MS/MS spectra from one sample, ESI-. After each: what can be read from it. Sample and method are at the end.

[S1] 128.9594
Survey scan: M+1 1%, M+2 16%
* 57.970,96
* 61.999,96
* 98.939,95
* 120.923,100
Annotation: Likely inorganic or metal-containing ion. Confidence 0.65. Eluted at 0.3 min. Energy setting: 35.

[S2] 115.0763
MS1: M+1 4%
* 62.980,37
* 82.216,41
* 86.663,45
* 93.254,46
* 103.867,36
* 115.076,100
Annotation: Best ion formula, uncertain: C6H11O2-. A better scan would help confirm this. Some main peaks are unassigned, so the spectrum may be mixed. Eluted at 0.3 min. Energy setting: 35.

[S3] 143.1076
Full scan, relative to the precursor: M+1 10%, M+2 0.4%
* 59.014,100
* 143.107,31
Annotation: Likely formula C8H16O2 ([M-H]-, ion C8H15O2-). Confidence 0.78. Eluted at 0.3 min. Energy setting: 35.
Candidates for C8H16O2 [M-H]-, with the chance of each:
- Hexyl acetate, CCCCCCOC(C)=O: 25%
- other: 75%
Fragment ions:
- 59.014 C2H3O2- (C6H12 lost)
- 143.107 precursor

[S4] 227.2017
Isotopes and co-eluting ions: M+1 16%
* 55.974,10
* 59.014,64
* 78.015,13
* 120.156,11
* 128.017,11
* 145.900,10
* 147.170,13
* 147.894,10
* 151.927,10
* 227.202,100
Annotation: Likely formula C14H28O2 ([M-H]-, ion C14H27O2-). Eluted at 0.3 min. Energy setting: 35.

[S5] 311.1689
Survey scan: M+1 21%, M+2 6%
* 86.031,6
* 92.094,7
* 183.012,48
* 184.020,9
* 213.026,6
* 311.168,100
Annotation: Likely formula C17H28O3S ([M-H]-, ion C17H27O3S-). A better scan would help confirm this. Confidence 0.93. Eluted at 0.4 min. Energy setting: 35.
Candidates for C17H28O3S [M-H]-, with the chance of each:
- 4-undecan-3-ylbenzenesulfonic acid, CCCCCCCCC(CC)c1ccc(S(=O)(=O)O)cc1: 12%
- 4-undecan-6-ylbenzenesulfonic acid, CCCCCC(CCCCC)c1ccc(S(=O)(=O)O)cc1: 10%
- C11-LAS, CCCCCCC(CCCC)c1ccc(S(=O)(=O)O)cc1: 6%
- 4-undecan-2-ylbenzenesulfonic acid, CCCCCCCCCC(C)c1ccc(S(=O)(=O)O)cc1: 6%
- other: 66%
Fragment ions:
- 183.012 C8H7O3S-
- 184.020 C8H8O3S-•
- 311.168 precursor

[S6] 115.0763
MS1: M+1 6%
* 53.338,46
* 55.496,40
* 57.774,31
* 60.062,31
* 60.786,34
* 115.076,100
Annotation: Best ion formula, uncertain: C6H11O2-. A better scan would help confirm this. Some main peaks are unassigned, so the spectrum may be mixed. Eluted at 0.4 min. Energy setting: 35.

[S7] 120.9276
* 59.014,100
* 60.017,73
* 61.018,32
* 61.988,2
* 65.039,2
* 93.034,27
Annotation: No confident match or formula. The spectrum may be mixed. Eluted at 0.4 min. Energy setting: 35.

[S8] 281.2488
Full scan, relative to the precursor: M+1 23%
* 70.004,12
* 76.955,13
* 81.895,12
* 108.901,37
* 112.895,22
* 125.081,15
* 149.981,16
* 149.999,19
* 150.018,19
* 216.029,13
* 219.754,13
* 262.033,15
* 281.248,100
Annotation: Best ion formula, uncertain: C18H33O2-. A better scan would help confirm this. Some main peaks are unassigned, so the spectrum may be mixed. Eluted at 0.4 min. Energy setting: 35.

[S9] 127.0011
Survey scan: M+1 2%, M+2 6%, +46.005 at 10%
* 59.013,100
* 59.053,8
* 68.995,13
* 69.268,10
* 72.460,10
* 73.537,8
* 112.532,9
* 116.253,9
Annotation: Best ion formula, uncertain: C3H2F3O2-. A better scan would help confirm this. Some main peaks are unassigned, so the spectrum may be mixed. Eluted at 0.4 min. Energy setting: 35.

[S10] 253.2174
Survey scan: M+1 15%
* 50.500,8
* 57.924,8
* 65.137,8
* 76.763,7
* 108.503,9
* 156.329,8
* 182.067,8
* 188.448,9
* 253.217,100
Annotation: Best ion formula, uncertain: C16H29O2-. A better scan would help confirm this. Eluted at 0.4 min. Energy setting: 35.

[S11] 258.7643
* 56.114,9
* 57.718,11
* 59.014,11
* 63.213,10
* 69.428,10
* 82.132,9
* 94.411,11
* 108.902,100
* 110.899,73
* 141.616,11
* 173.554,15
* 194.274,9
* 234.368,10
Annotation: Likely inorganic or metal-containing ion. Confidence 0.80. Eluted at 0.4 min. Energy setting: 35.

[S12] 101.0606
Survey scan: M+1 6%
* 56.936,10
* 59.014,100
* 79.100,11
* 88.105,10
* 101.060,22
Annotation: Likely formula C5H10O2 ([M-H]-, ion C5H9O2-). A better scan would help confirm this. Confidence 0.72. Eluted at 0.4 min. Energy setting: 35.
Candidates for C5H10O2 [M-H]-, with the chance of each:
- Propyl acetate, CCCOC(C)=O: 14%
- Isopropyl acetate, CC(=O)OC(C)C: 7%
- Methyl butyrate, CCCC(=O)OC: 4%
- Tetrahydrofurfuryl alcohol, OCC1CCCO1: 4%
- other: 71%
Fragment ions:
- 59.014 C2H3O2- (C3H6 lost)
- 101.060 precursor

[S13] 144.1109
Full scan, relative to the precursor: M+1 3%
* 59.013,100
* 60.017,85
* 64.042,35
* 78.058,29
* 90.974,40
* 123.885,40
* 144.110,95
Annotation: Best ion formula, uncertain: C8H15O2-. What was isolated is the M+1 isotope of that ion. Eluted at 0.4 min. Energy setting: 35.

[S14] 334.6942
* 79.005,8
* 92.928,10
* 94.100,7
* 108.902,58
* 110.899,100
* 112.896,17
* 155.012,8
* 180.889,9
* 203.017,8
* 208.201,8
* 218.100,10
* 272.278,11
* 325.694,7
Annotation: Likely inorganic or metal-containing ion. Confidence 0.80. Eluted at 0.4 min. Energy setting: 35.

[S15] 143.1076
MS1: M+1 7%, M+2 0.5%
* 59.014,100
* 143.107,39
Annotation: Likely formula C8H16O2 ([M-H]-, ion C8H15O2-). A better scan would help confirm this. Confidence 0.73. Eluted at 0.5 min. Energy setting: 35.
Candidates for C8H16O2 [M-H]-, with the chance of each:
- Hexyl acetate, CCCCCCOC(C)=O: 22%
- other: 78%
Fragment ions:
- 59.014 C2H3O2- (C6H12 lost)
- 143.107 precursor

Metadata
Source: Vibrio cholerae
MS platform: Thermo Fusion Orbitrap
Sample metadata: material: bacterial cells; strain: N16961 background; method: hilic neg; factor: mutanat; sample source: Bacterial origin
Title: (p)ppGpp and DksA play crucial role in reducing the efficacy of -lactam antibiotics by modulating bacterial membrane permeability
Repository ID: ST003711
